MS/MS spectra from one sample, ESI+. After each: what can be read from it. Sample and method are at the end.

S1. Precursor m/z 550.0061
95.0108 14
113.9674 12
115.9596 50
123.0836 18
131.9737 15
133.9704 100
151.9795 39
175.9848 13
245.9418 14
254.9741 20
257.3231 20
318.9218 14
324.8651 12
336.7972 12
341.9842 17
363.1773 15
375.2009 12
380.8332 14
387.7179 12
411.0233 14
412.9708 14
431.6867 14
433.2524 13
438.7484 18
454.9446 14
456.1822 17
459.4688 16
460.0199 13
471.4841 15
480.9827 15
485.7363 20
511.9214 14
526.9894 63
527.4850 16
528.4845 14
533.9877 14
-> Reads as inorganic or metal-containing ion. Confidence 0.65. Observed at 671 s.

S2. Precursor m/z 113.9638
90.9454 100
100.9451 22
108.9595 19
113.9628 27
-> Likely iron adduct ion: FeC2H4NO+. Confidence 0.96. Observed at 761 s.

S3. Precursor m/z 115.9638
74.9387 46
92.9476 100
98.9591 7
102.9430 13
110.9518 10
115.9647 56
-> Reads as inorganic or metal-containing ion. Confidence 0.80. Observed at 766 s.

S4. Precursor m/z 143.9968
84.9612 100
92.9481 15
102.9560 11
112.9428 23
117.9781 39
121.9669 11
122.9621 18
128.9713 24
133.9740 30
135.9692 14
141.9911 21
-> Reads as inorganic or metal-containing ion. Confidence 0.65. Observed at 770 s.

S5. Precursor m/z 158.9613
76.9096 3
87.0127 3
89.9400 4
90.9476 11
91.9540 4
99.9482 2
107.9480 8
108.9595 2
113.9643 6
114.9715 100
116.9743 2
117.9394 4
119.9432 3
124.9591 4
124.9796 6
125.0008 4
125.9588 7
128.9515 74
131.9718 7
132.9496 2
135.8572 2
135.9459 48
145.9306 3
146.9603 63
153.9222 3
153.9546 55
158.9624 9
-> Reads as inorganic or metal-containing ion. Confidence 0.80. Observed at 780 s.

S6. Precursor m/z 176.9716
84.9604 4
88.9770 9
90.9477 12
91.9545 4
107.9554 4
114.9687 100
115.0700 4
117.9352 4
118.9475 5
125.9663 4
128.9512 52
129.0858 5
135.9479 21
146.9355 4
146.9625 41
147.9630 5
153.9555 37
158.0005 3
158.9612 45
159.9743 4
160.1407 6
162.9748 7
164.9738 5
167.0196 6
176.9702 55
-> Reads as inorganic or metal-containing ion. Confidence 0.80. Observed at 781 s.

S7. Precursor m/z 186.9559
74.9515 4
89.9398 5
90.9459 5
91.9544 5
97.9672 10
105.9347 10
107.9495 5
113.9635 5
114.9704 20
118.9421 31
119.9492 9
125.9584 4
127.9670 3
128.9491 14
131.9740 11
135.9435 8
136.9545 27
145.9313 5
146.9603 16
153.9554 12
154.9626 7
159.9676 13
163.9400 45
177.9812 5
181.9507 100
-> Reads as inorganic or metal-containing ion. Confidence 0.80. Observed at 781 s.

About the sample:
Organism or sample type: Homo sapiens
MS platform: maXis
Extract: 90% ethanol-water
Material: feces (swab extract)
Dataset: AMG Veg 500 09222016
Tags: fecal, American Gut, plant eaters
